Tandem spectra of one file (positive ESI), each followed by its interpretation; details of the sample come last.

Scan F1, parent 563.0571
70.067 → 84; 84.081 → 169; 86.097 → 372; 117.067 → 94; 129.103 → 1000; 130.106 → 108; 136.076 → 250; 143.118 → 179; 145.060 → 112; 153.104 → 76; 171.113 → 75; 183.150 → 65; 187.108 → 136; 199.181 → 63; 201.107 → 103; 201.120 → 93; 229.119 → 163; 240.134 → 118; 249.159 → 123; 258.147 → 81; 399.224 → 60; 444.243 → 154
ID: Small ions: 143.118 C7H15N2O+, 136.076 C8H10NO+, 129.103 C6H13N2O+, 86.097 C5H12N+, 84.081 C5H10N+. Commonly read as 136.076 (tyrosine immonium), 86.097 (leucine or isoleucine immonium), 84.081 (lysine or pipecolate immonium), though other structures fit. No confident formula. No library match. It comes off at 230 s.

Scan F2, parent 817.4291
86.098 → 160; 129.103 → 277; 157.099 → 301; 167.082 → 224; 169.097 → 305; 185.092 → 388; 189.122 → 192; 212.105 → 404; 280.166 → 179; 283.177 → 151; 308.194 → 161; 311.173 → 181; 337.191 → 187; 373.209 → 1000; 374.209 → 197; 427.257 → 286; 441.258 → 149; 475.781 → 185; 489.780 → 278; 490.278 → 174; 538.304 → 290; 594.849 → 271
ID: No confident formula. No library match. It comes off at 236 s.

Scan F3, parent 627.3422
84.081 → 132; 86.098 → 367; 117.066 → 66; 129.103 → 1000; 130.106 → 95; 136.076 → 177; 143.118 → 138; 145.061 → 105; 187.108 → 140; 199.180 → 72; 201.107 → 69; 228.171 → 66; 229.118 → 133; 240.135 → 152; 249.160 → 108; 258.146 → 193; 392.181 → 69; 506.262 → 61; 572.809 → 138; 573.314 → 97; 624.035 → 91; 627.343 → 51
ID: Small ions: 145.061 C5H9N2O3+, 143.118 C7H15N2O+, 136.076 C8H10NO+, 129.103 C6H13N2O+, 117.066 C4H9N2O2+, 84.081 C5H10N+. Commonly read as 136.076 (tyrosine immonium), though other structures fit. No confident formula. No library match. It comes off at 238 s.

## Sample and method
Source given for the study: food metagenome
Instrument: maXis
Setting: solid material, frozen
Material: Shrimp_cooked_NS_as_to_cooking_method
Method: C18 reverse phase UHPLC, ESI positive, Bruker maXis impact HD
Extract: ethanol-water (19:1)
Title: GFOP - Food - Beverage - Data set 1
Accession: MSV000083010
